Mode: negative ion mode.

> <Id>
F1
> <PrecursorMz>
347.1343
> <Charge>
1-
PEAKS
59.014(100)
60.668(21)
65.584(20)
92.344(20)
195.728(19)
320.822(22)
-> Composition C15H23O9-; not identified further. Another ion of the same compound would help confirm this. Much of the strong signal is not assigned to this ion. The spectrum may be mixed. RT = 6 s CE 30.

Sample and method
Organism: Caenorhabditis elegans
Mass spectrometer: Thermo Orbitrap ID-X Tribrid
Method: negative mode lipidomics, C18
Genotype: wild type
Material: whole worms (day 1 adults)
Time: day 1 adult
Medium: NGM plates with OP50, 51 mM NaCl
Run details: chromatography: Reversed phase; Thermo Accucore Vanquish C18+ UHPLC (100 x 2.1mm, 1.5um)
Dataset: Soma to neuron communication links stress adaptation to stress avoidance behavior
